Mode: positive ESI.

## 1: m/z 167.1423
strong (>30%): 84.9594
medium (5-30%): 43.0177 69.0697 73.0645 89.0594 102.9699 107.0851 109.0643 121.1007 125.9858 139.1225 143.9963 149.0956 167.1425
C11H19O+; most likely C11H18O as [M+H]+. No structure assigned. Much of the strong signal is not assigned to this ion. Observed at 4.9 min.

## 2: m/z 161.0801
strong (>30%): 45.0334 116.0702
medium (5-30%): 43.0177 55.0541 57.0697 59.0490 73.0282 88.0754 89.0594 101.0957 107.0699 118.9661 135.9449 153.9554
C7H13O4+; most likely C7H12O4 as [M+H]+. No structure assigned. Much of the strong signal is not assigned to this ion. Observed at 4.8 min.

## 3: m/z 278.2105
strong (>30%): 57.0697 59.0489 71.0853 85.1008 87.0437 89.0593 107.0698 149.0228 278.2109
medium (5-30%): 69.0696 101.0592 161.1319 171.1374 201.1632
The ion is C17H28NO2+. (p = 0.99). Observed at 4.8 min.
Peak assignments: 278.2109: C17H28NO2+ (precursor) | 201.1632: C15H21+ | 171.1374: C10H19O2+ | 161.1319: C12H17+ | 101.0592: C5H9O2+ | 87.0437: C4H7O2+ | 85.1008: C6H13+ | 71.0853: C5H11+ | 69.0696: C5H9+ | 59.0489: C3H7O+ | 57.0697: C4H9+

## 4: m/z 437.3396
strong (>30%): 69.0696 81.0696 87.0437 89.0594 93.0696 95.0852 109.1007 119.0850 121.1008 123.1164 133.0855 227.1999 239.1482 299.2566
Best ion formula, uncertain: C30H45O2+. (p = 0.79). Observed at 4.9 min.
Peak assignments: 227.1999: C14H27O2+ | 123.1164: C9H15+ | 121.1008: C9H13+ | 119.0850: C9H11+ | 109.1007: C8H13+ | 95.0852: C7H11+ | 93.0696: C7H9+ | 87.0437: C4H7O2+ | 81.0696: C6H9+ | 69.0696: C5H9+

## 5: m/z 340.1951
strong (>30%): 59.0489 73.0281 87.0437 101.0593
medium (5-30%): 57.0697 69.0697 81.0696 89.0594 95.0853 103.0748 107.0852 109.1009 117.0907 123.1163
C14H30NO8+; most likely C14H26O8 as [M+NH4]+. No structure assigned. (p = 0.84). Observed at 4.8 min.
Peak assignments: 123.1163: C9H15+ | 117.0907: C6H13O2+ | 109.1009: C8H13+ | 107.0852: C8H11+ | 103.0748: C5H11O2+ | 101.0593: C5H9O2+ | 95.0853: C7H11+ | 89.0594: C4H9O2+ | 87.0437: C4H7O2+ | 81.0696: C6H9+ | 73.0281: C3H5O2+ | 69.0697: C5H9+ | 59.0489: C3H7O+ | 57.0697: C4H9+

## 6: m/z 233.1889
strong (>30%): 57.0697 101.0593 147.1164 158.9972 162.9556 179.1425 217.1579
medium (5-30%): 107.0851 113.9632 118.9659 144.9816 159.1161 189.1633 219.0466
Best ion formula, uncertain: C16H25O+. (p = 0.88). Observed at 4.8 min.
Peak assignments: 217.1579: C15H21O+ | 189.1633: C14H21+ | 179.1425: C12H19O+ | 159.1161: C12H15+ | 147.1164: C11H15+ | 107.0851: C8H11+ | 57.0697: C4H9+

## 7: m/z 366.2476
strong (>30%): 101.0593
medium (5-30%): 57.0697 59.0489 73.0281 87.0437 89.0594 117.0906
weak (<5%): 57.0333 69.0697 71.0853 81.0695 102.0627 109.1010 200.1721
C17H36NO7+; most likely C17H32O7 as [M+NH4]+. No structure assigned. (p = 0.78). Observed at 4.9 min.
Peak assignments: 117.0906: C6H13O2+ | 101.0593: C5H9O2+ | 89.0594: C4H9O2+ | 87.0437: C4H7O2+ | 73.0281: C3H5O2+ | 69.0697: C5H9+ | 59.0489: C3H7O+ | 57.0697: C4H9+

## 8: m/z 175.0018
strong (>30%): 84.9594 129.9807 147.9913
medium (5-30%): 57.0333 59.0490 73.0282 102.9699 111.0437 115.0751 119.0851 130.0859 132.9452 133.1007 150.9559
Reads as calcium adduct ion (CaC3H7N2O4+). (p = 0.57). Observed at 5.0 min.

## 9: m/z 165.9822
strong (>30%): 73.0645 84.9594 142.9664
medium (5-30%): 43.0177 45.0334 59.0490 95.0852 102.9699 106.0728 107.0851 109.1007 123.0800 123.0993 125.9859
By mass alone: 43.0177 C2H3O+. Formula: undetermined. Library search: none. Observed at 4.6 min.

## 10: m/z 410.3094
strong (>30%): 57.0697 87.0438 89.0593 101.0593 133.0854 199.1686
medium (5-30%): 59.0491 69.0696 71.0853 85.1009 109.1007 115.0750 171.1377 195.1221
C20H44NO7+; most likely C20H40O7 as [M+NH4]+. No structure assigned. (p = 0.87). Observed at 5.0 min.
Peak assignments: 199.1686: C12H23O2+ | 195.1221: C8H19O5+ | 171.1377: C10H19O2+ | 133.0854: C6H13O3+ | 115.0750: C6H11O2+ | 109.1007: C8H13+ | 101.0593: C5H9O2+ | 89.0593: C4H9O2+ | 87.0438: C4H7O2+ | 85.1009: C6H13+ | 71.0853: C5H11+ | 69.0696: C5H9+ | 59.0491: C3H7O+ | 57.0697: C4H9+

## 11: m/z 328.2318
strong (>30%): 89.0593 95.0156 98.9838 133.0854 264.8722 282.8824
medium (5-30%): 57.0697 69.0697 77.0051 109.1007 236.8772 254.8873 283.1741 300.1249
Best ion formula, uncertain: C14H34NO7+. Much of the strong signal is not assigned to this ion. Observed at 5.0 min.

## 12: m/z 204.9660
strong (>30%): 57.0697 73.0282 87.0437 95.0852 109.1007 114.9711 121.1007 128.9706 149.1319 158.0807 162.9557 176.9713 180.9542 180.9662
Neutral losses: CO to 176.9713, C2H2O to 162.9557. Formula: undetermined. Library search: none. Observed at 4.8 min.

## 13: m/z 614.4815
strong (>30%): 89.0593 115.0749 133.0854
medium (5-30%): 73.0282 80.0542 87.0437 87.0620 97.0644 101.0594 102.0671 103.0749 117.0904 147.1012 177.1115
C31H68NO10+; most likely C31H64O10 as [M+NH4]+. No structure assigned. (p = 0.74). Observed at 4.9 min.
Possible structures for C31H64O10 [M+NH4]+ (probability): CCCCCCCCCCCCCOCCOCCOCCOCCOCCOCCOCCOCCOCCO 0.34 | other 0.66
Peak assignments: 177.1115: C8H17O4+ | 147.1012: C7H15O3+ | 133.0854: C6H13O3+ | 117.0904: C6H13O2+ | 115.0749: C6H11O2+ | 103.0749: C5H11O2+ | 101.0594: C5H9O2+ | 97.0644: C6H9O+ | 89.0593: C4H9O2+ | 87.0437: C4H7O2+ | 73.0282: C3H5O2+

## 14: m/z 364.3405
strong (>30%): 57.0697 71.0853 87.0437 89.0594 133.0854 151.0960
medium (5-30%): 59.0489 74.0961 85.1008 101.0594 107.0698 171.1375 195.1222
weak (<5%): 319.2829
C20H46NO4+; most likely C20H42O4 as [M+NH4]+. No structure assigned. (p = 0.83). Observed at 4.9 min.
Possible structures for C20H42O4 [M+NH4]+ (probability): 2-[2-(2-tetradecoxyethoxy)ethoxy]ethanol, CCCCCCCCCCCCCCOCCOCCOCCO 0.44 | other 0.56
Peak assignments: 319.2829: C18H39O4+ | 171.1375: C10H19O2+ | 151.0960: C6H15O4+ | 107.0698: C4H11O3+ | 101.0594: C5H9O2+ | 87.0437: C4H7O2+ | 85.1008: C6H13+ | 71.0853: C5H11+ | 59.0489: C3H7O+ | 57.0697: C4H9+

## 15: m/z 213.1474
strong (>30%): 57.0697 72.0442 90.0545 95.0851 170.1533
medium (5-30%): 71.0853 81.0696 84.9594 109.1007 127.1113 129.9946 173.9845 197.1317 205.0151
C12H21O3+; most likely C12H20O3 as [M+H]+. No structure assigned. Much of the strong signal is not assigned to this ion. Observed at 4.8 min.

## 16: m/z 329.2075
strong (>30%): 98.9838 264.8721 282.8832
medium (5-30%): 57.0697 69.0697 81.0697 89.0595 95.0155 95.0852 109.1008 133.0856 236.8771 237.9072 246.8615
C16H34KO4+; most likely C16H34O4 as [M+K]+. No structure assigned. This ion alone may not settle the call. (p = 0.90). Observed at 4.5 min.
Peak assignments: 109.1008: C8H13+ | 98.9838: C2H4KO2+ | 95.0852: C7H11+ | 81.0697: C6H9+ | 69.0697: C5H9+ | 57.0697: C4H9+

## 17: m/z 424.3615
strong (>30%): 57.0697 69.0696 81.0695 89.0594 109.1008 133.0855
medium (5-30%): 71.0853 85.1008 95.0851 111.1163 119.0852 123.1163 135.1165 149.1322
Likely Laureth-5, CCCCCCCCCCCCOCCOCCOCCOCCOCCO or a close isomer (C22H46O6, [M+NH4]+). (p = 0.76). Observed at 4.6 min.
Possible structures for C22H46O6 [M+NH4]+ (probability): Laureth-5, CCCCCCCCCCCCOCCOCCOCCOCCOCCO 0.26 | CCCCCCC(C)CCCCOCCOCCOCCOCCOCCO 0.03 | CCCCCCCCC(C)CCOCCOCCOCCOCCOCCO 0.03 | other 0.68
Peak assignments: 149.1322: C11H17+ | 135.1165: C10H15+ | 123.1163: C9H15+ | 119.0852: C9H11+ | 111.1163: C8H15+ | 109.1008: C8H13+ | 95.0851: C7H11+ | 85.1008: C6H13+ | 81.0695: C6H9+ | 71.0853: C5H11+ | 69.0696: C5H9+ | 57.0697: C4H9+

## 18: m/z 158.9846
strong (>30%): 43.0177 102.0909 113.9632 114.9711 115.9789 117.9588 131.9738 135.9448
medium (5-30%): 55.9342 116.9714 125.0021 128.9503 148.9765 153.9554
Reads as iron adduct ion (FeC3H7N2O2+). (p = 0.97). Observed at 4.5 min.

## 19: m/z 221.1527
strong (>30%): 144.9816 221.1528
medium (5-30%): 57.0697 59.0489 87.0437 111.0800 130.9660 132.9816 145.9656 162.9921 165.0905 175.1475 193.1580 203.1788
C14H21O2+; most likely C14H20O2 as [M+H]+. No structure assigned. (p = 0.90). Observed at 4.9 min.
Peak assignments: 221.1528: C14H21O2+ (precursor) | 193.1580: C13H21O+ | 175.1475: C13H19+ | 165.0905: C10H13O2+ | 111.0800: C7H11O+ | 87.0437: C4H7O2+ | 59.0489: C3H7O+ | 57.0697: C4H9+

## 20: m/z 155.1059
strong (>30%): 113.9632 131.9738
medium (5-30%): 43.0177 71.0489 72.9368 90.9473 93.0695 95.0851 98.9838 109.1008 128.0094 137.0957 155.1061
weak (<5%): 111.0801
C9H15O2+; most likely C9H14O2 as [M+H]+. No structure assigned. Much of the strong signal is not assigned to this ion. Observed at 4.7 min.

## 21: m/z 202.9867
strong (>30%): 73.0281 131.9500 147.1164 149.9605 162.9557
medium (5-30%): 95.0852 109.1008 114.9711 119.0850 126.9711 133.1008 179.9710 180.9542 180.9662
Reads as iron adduct ion (FeC5H9NO4+). (p = 0.92). Observed at 4.7 min.

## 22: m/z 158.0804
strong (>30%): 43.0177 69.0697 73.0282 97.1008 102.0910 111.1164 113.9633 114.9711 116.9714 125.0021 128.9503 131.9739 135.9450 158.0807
Best ion formula, uncertain: C7H12NO3+. This spectrum alone may not be enough to confirm it. Observed at 5.0 min.

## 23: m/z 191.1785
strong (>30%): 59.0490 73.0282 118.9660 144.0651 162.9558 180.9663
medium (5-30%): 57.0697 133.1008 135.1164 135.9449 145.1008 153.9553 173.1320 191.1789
Best ion formula, uncertain: C14H23+. This spectrum alone may not be enough to confirm it. Much of the strong signal is not assigned to this ion. Observed at 4.9 min.

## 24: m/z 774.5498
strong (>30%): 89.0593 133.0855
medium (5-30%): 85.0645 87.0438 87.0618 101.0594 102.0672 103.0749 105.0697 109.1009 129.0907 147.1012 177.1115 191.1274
By mass alone: 147.1012 C7H15O3+, 133.0855 C6H13O3+, 129.0907 C7H13O2+, 109.1009 C8H13+, 105.0697 C8H9+, 103.0749 C5H11O2+, 101.0594 C5H9O2+, 89.0593 C4H9O2+, 87.0438 C4H7O2+, 85.0645 C5H9O+. Formula: undetermined. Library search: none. Observed at 4.5 min.

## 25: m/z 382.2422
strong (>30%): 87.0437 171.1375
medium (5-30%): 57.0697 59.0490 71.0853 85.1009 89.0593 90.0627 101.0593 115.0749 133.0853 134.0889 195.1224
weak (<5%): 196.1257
Ranked ion formulas (unconfirmed): C17H36NO8+, score 0.59. The first would be C17H32O8 as [M+NH4]+. Assuming C17H36NO8+: main product ions: 195.1224 C8H19O5+, 171.1375 C10H19O2+, 133.0853 C6H13O3+, 115.0749 C6H11O2+, 101.0593 C5H9O2+, 89.0593 C4H9O2+, 87.0437 C4H7O2+, 85.1009 C6H13+, 71.0853 C5H11+, 59.0490 C3H7O+, 57.0697 C4H9+. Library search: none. Observed at 4.5 min.

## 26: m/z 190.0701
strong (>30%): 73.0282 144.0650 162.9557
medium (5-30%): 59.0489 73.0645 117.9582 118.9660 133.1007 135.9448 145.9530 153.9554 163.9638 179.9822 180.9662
C7H12NO5+; most likely C7H11NO5 as [M+H]+. No structure assigned. (p = 0.88). Observed at 5.0 min.
Peak assignments: 144.0650: C6H10NO3+ | 73.0645: C4H9O+ | 73.0282: C3H5O2+ | 59.0489: C3H7O+

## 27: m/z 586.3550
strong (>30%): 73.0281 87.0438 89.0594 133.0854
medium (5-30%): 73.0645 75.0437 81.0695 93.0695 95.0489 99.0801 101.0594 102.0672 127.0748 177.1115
Best ion formula, uncertain: C30H52NO10+. (p = 0.64). Observed at 4.8 min.
Peak assignments: 177.1115: C8H17O4+ | 133.0854: C6H13O3+ | 127.0748: C7H11O2+ | 101.0594: C5H9O2+ | 99.0801: C6H11O+ | 95.0489: C6H7O+ | 93.0695: C7H9+ | 89.0594: C4H9O2+ | 87.0438: C4H7O2+ | 81.0695: C6H9+ | 75.0437: C3H7O2+ | 73.0645: C4H9O+ | 73.0281: C3H5O2+

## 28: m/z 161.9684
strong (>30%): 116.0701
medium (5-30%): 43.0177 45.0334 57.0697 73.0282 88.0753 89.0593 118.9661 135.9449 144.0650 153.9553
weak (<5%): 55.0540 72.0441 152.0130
Formula: undetermined. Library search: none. Observed at 5.0 min.

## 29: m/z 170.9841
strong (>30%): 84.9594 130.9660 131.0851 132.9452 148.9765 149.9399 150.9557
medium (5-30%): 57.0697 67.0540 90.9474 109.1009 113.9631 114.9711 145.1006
Formula: undetermined. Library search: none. Observed at 4.6 min.

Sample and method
Sample origin: Archangium primigenium
Mass spectrometer: Orbitrap Fusion
Run details: method: Orbitrap Fusion
Study: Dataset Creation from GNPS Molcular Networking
Keywords: Archangium
MassIVE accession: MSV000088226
